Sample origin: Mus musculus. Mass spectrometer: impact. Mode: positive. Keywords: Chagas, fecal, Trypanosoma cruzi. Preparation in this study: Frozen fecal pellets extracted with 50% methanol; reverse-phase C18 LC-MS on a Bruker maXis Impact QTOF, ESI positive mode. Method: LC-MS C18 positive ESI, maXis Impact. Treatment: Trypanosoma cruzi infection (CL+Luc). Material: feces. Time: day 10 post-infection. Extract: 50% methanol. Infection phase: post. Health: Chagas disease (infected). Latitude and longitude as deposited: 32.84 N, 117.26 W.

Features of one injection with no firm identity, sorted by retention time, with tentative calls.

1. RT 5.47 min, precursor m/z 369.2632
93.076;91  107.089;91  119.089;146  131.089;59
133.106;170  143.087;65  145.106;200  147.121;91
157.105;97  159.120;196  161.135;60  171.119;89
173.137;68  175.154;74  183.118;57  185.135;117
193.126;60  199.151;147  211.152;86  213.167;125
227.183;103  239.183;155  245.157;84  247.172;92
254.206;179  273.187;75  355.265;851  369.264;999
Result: Ion formula probably C21H37O5+. Another ion of the same compound would help confirm this. Much of the strong signal is not assigned to this ion.

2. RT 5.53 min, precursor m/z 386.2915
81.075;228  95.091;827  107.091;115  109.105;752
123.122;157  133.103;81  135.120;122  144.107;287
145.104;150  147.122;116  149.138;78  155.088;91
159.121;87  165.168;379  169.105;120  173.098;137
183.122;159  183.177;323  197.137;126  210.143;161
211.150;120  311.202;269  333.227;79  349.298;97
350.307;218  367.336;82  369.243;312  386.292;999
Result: Ion formula C21H40NO5+; adduct and structure open. A better scan would help confirm this. Much of the strong signal is not assigned to this ion.

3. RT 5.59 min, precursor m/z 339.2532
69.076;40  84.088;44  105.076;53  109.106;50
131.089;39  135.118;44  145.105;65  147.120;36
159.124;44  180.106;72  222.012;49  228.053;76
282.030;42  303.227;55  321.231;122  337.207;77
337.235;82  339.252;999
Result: Ion formula C18H36NaO4+; adduct and structure open. Another ion of the same compound would help confirm this.

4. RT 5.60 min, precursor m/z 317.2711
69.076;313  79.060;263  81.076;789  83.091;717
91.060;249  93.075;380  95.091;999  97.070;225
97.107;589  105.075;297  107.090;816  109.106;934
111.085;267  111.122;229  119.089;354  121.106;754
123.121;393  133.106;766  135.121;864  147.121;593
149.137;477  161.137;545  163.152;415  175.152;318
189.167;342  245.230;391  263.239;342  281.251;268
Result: Peaks explained: 281.251 C18H33O2+, 263.239 C18H31O+. C18H37O4+; most likely C18H36O4 as [M+H]+. No structure assigned. Much of the strong signal is not assigned to this ion.

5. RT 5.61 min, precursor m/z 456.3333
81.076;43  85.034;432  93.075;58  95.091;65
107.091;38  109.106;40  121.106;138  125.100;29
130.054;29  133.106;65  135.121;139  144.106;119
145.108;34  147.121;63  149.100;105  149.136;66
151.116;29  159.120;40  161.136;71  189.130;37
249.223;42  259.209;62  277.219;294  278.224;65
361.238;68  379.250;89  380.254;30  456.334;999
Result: Ion formula probably C25H46NO6+.

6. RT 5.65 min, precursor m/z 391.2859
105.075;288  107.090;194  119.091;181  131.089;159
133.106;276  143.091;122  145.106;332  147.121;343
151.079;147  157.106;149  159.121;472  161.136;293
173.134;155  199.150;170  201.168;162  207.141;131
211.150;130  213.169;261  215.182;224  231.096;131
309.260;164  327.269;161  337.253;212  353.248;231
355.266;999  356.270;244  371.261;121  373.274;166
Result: Ion formula C24H39O4+; adduct and structure open. A better scan would help confirm this. Much of the strong signal is not assigned to this ion.

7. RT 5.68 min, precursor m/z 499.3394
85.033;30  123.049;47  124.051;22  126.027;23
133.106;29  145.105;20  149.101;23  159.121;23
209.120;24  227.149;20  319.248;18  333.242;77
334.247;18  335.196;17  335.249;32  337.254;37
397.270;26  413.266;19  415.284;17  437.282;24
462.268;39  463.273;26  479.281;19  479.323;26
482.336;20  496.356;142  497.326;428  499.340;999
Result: Ion formula probably C29H48NaO5+. A better scan would help confirm this.

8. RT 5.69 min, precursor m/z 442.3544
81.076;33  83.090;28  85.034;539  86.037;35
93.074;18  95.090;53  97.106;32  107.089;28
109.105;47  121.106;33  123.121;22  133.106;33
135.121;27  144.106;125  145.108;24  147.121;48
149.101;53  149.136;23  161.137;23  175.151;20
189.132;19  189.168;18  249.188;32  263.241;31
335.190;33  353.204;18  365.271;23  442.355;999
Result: Ion formula probably C25H48NO5+.

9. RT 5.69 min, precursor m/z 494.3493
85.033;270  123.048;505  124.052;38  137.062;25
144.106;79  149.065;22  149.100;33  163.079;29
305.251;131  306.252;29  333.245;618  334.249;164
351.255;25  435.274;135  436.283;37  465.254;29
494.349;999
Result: Ion formula probably C28H48NO6+. A better scan would help confirm this.

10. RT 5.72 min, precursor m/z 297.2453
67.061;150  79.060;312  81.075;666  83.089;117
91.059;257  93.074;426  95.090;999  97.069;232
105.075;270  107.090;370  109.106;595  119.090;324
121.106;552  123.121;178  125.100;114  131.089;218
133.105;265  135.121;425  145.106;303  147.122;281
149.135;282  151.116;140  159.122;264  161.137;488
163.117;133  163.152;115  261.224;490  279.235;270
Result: Ion formula probably C18H33O3+. A better scan would help confirm this. Much of the strong signal is not assigned to this ion.

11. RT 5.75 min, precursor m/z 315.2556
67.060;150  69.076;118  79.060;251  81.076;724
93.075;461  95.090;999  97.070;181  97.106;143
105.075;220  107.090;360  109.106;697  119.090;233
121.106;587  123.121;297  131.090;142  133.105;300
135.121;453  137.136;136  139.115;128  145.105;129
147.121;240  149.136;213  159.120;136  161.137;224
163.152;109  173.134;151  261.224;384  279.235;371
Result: Main product ions: 279.235 C18H31O2+, 261.224 C18H29O+, 173.134 C13H17+. C18H35O4+; most likely C18H34O4 as [M+H]+. No structure assigned. Much of the strong signal is not assigned to this ion.

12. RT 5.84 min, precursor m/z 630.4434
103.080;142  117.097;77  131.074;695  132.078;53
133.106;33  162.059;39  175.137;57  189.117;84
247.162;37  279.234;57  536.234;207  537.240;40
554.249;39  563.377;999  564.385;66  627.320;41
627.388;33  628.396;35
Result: Ion formula C30H64NO12+; adduct and structure open. A better scan would help confirm this.

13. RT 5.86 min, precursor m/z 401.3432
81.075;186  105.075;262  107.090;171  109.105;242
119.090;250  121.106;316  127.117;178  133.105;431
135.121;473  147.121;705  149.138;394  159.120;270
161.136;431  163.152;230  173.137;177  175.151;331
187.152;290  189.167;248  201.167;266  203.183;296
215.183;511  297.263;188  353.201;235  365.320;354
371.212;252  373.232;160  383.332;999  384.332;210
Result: Main product ions: 383.332 C27H43O+, 365.320 C27H41+. Ion formula C27H45O2+; adduct and structure open. Much of the strong signal is not assigned to this ion.

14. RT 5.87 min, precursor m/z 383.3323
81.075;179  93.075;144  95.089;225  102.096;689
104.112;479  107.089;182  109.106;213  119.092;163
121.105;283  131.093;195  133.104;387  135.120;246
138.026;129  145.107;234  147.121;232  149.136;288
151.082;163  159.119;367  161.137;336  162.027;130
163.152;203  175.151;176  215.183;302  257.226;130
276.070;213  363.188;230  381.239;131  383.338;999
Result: By mass alone: 159.119 C12H15+.

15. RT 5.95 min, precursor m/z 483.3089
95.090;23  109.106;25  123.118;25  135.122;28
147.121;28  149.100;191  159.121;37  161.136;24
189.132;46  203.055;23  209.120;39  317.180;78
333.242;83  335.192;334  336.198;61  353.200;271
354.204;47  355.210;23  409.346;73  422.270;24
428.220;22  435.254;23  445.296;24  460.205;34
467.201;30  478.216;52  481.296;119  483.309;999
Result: By mass alone: 123.118 C9H15+.

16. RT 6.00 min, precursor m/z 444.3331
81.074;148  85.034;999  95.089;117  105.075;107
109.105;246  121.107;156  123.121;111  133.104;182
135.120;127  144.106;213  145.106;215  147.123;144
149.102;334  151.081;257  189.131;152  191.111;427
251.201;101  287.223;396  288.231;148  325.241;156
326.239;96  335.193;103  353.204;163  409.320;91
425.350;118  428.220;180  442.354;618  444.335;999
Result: Assigned ions: 287.223 C16H31O4+, 251.201 C16H27O2+. Ion formula probably C24H46NO6+. Much of the strong signal is not assigned to this ion.

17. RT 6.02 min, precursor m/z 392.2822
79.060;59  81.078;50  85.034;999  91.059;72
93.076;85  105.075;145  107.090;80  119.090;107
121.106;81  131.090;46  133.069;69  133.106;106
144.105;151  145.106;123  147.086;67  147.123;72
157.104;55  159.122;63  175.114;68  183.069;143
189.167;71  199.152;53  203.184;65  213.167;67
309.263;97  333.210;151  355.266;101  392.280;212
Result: C23H38NO4+; most likely C23H37NO4 as [M+H]+. No structure assigned. Much of the strong signal is not assigned to this ion.

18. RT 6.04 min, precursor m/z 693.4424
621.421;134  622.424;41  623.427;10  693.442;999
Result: C33H66NaO13+; most likely C33H66O13 as [M+Na]+. No structure assigned. Another ion of the same compound would help confirm this. Estimated probability 0.88.

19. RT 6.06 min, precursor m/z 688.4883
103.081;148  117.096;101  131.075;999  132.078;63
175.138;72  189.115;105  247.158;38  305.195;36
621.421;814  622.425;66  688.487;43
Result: Ion formula C33H70NO13+; adduct and structure open. A better scan would help confirm this. Estimated probability 0.93.
